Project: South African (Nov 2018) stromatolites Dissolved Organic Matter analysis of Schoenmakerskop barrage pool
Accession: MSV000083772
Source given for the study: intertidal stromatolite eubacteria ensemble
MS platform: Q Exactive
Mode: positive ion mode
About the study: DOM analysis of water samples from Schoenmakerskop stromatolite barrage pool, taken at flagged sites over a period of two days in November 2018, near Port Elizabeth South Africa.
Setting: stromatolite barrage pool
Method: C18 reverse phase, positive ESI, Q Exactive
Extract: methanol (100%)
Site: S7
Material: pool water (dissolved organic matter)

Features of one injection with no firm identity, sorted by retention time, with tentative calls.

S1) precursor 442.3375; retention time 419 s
81.0700 2
93.0700 2
95.0491 2
97.0648 2
99.0440 3
99.0804 5 C6H11O+
101.0961 3
107.0855 2
109.0647 2
115.0753 8 C6H11O2+
117.0910 100 C6H13O2+
123.0802 2
175.1328 39 C9H19O3+
233.1747 12 C12H25O4+
251.1851 5 C12H27O5+
425.3108 11 C21H45O8+ (loss of NH3)
Result: Likely PPG (7), CC(O)COC(C)COC(C)COC(C)COC(C)COC(C)COC(C)CO or a close isomer (C21H44O8, [M+NH4]+). Class: Organooxygen compounds. Estimated probability 0.79.
Possible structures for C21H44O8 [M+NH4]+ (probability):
- PPG (7), CC(O)COC(C)COC(C)COC(C)COC(C)COC(C)COC(C)CO: 0.43
- OCCCOCCCOCCCOCCCOCCCOCCCOCCCO: 0.10
- CC(O)COCC(C)OCC(C)OCC(C)OCC(C)OCC(C)OCC(C)O: 0.07
- other: 0.40

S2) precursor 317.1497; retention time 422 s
212.1069 5 C14H14NO+
214.1239 3
215.0821 5 C12H11N2O2+
228.0883 3
229.0993 4
229.1338 12 C14H17N2O+ (loss of C3H4O3)
240.1017 3
242.1022 2
243.1129 23 C14H15N2O2+ (loss of C3H6O2)
257.1285 67 C15H17N2O2+ (loss of C2H4O2)
285.1233 100 C16H17N2O3+ (loss of CH4O)
317.1466 7 C17H21N2O4+ (precursor)
Result: C17H21N2O4+; most likely C17H20N2O4 as [M+H]+. No structure assigned. Estimated probability 0.84.

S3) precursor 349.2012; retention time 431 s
81.0700 39 C6H9+
93.0699 46 C7H9+
95.0491 48 C6H7O+
95.0855 40 C7H11+
99.0440 39 C5H7O2+
105.0699 38 C8H9+
107.0855 57 C8H11+
109.0648 45 C7H9O+
109.1012 39 C8H13+
119.0855 43 C9H11+
123.0804 46
133.1010 39
135.0804 41 C9H11O+
145.1012 41
313.1800 41 C20H25O3+ (loss of 2 H2O)
331.1536 48
331.1907 61 C20H27O4+ (loss of H2O)
349.2018 100 C20H29O5+ (precursor)
Result: C20H29O5+; most likely C20H28O5 as [M+H]+. No structure assigned. Estimated probability 0.84.

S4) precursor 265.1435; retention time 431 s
107.0855 41 C8H11+
109.0648 45 C7H9O+
109.1012 37 C8H13+
119.0854 35 C9H11+
131.0854 34 C10H11+
135.0802 34 C9H11O+
145.1010 45
159.1168 48 C12H15+
163.1116 34 C11H15O+
187.1117 51 C13H15O+ (loss of C2H6O3)
191.0699 40 C11H11O3+ (loss of C4H10O)
201.1273 35 C14H17O+ (loss of CH2O2 + H2O)
205.0858 66 C12H13O3+ (loss of C3H8O)
205.1222 71 C13H17O2+ (loss of C2H4O2)
219.1379 43 C14H19O2+ (loss of CH2O2)
229.1224 39 C15H17O2+ (loss of 2 H2O)
247.1328 100 C15H19O3+ (loss of H2O)
265.1431 94 C15H21O4+ (precursor)
Result: Ion formula C15H21O4+; adduct and structure open. This scan alone may not settle the call. Estimated probability 0.98.

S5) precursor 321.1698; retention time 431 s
81.0700 25 C6H9+
93.0698 22 C7H9+
95.0491 22 C6H7O+
95.0855 27 C7H11+
99.0440 21 C5H7O2+
107.0855 37 C8H11+
109.0648 27 C7H9O+
109.1012 29 C8H13+
119.0854 28 C9H11+
121.1011 23
133.1010 25
135.0802 21 C9H11O+
145.1010 21
161.0960 24 C11H13O+
261.1486 23 C16H21O3+ (loss of C2H4O2)
303.1588 47 C18H23O4+ (loss of H2O)
303.1954 38
321.1684 100 C18H25O5+ (precursor)
Result: Best ion formula, uncertain: C18H25O5+. Estimated probability 0.82.

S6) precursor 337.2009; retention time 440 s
83.0492 48 C5H7O+
84.0525 22
97.0284 4
101.0597 100 C5H9O2+
102.0629 46
119.0702 9 C5H11O3+
120.0735 4
151.0753 4
183.1015 4 C10H15O3+
184.1049 7
201.1118 5 C10H17O4+
202.1153 10
207.1378 2
219.1220 3
220.1261 5
235.1328 11 C14H19O3+
337.2005 10 C19H29O5+ (precursor)
Result: Ion formula C19H29O5+; adduct and structure open. This scan alone may not settle the call. Estimated probability 0.97.

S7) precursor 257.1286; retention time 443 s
93.0699 77 C7H9+
101.0233 53
105.0698 47 C8H9+
107.0855 58 C8H11+
109.1012 61 C8H13+
119.0855 57 C9H11+
125.0961 65 C8H13O+
133.1010 50
147.1168 45 C11H15+
160.1331 58
161.0960 46 C11H13O+ (loss of C4H4N2O)
179.1066 71 C11H15O2+ (loss of C4H2N2)
180.1100 42
228.0888 46 C13H12N2O2+•
229.0993 42
229.1335 79 C14H17N2O+ (loss of CO)
242.1051 65 C14H14N2O2+•
257.1277 100 C15H17N2O2+ (precursor)
Result: Best ion formula, uncertain: C15H17N2O2+. This scan alone may not settle the call. Estimated probability 0.89.

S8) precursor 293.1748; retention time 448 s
81.0700 28 C6H9+
93.0699 27 C7H9+
95.0855 40 C7H11+
99.0440 31 C5H7O2+
105.0698 28 C8H9+
107.0855 32 C8H11+
109.0648 25 C7H9O+
109.1012 55 C8H13+
111.0804 32 C7H11O+
119.0855 36 C9H11+
121.1011 48
125.0961 26 C8H13O+
133.1011 25
135.0804 23 C9H11O+
147.1167 31 C11H15+
159.1169 25 C12H15+
275.1642 31 C17H23O3+ (loss of H2O)
293.1745 100 C17H25O4+ (precursor)
Result: Ion formula C17H25O4+; adduct and structure open. This scan alone may not settle the call. Estimated probability 0.96.
